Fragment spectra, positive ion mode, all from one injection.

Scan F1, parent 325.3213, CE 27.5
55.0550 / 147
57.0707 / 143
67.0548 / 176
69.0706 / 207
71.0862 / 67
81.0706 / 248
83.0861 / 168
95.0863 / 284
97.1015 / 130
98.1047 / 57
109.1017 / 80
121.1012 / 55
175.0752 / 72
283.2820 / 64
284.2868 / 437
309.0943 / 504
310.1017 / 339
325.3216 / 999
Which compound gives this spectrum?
Low-mass fragments fit 121.1012 C9H13+, 109.1017 C8H13+, 97.1015 C7H13+, 95.0863 C7H11+, 83.0861 C6H11+, 81.0706 C6H9+, 71.0862 C5H11+, 69.0706 C5H9+, 67.0548 C5H7+.

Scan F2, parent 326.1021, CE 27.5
81.0705 / 7 [C6H9+]
149.0604 / 9 [C9H9O2+ (loss of C9H7NO3)]
175.0635 / 6 [C10H9NO2+•]
188.0711 / 6 [C11H10NO2+ (loss of C7H6O3)]
189.0784 / 54 [C11H11NO2+•]
251.0709 / 21 [C16H11O3+ (loss of C2H5NO2)]
268.0957 / 22
279.0647 / 14 [C17H11O4+ (loss of CH5NO)]
280.0966 / 11 [C17H14NO3+ (loss of CH2O2)]
291.1942 / 5
296.0919 / 11 [C17H14NO4+ (loss of CH2O)]
298.1066 / 12 [C17H16NO4+ (loss of CO)]
308.2238 / 5
326.1022 / 999 [C18H16NO5+ (precursor)]
Best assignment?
Tentative composition C18H16NO5+. Confidence 0.87.

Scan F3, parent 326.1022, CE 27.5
58.0661 / 6
163.0380 / 7
164.0423 / 6
191.0817 / 25
192.0852 / 41
265.0728 / 11
268.0589 / 12
282.0762 / 419 [C16H12NO4+ (loss of C2H4O)]
283.1161 / 51
294.0750 / 53
296.0566 / 94 [C16H10NO5+ (loss of C2H6)]
296.0899 / 22
297.0647 / 8
308.1341 / 21
310.0711 / 458 [C17H12NO5+ (loss of CH4)]
311.0788 / 427 [C17H13NO5+•]
311.1132 / 130
326.1022 / 999 [C18H16NO5+ (precursor)]
Best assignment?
Likely formula C18H15NO5 ([M+H]+, ion C18H16NO5+). Confidence 0.85.

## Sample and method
Study organism: Coptis chinensis
MS platform: Q Exactive
Title: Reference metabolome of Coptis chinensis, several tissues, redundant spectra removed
